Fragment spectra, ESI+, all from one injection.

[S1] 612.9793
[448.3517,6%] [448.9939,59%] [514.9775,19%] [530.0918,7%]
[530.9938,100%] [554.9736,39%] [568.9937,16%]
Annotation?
Reads as inorganic or metal-containing ion. This scan alone may not settle the call. Retention 2.7 min.

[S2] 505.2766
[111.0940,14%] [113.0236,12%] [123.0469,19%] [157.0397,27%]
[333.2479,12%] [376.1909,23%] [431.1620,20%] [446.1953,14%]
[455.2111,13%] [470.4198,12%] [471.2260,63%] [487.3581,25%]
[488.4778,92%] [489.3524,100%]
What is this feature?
Fragments with one fitting formula: 113.0236 C5H5O3+. Retention 3.4 min.

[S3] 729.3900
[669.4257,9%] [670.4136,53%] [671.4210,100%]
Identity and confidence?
Unknown. Retention 8.3 min.

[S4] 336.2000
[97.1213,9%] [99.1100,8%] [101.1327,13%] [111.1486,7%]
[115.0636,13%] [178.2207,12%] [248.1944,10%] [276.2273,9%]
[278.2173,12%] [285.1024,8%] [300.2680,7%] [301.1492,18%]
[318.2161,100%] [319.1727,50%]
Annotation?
Mass differences fit NH3 to 319.1727. Fragments with one fitting formula: 101.1327 C7H17+. Retention 11.0 min.

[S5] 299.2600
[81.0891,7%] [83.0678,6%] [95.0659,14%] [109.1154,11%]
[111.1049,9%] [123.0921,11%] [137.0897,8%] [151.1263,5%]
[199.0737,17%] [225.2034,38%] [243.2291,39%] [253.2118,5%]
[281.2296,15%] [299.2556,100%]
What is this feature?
No annotation. Retention 22.7 min.

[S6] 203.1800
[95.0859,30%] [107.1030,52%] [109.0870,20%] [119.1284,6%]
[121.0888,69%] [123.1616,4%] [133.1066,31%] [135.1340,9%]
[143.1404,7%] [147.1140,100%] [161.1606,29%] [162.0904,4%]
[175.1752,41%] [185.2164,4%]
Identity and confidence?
Best ion formula, uncertain: C15H23+. The call may need more than this one scan. Some main peaks are unassigned, so the spectrum may be mixed. Retention 29.4 min.

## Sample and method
Mass spectrometer: LTQ Velos ETD
Sample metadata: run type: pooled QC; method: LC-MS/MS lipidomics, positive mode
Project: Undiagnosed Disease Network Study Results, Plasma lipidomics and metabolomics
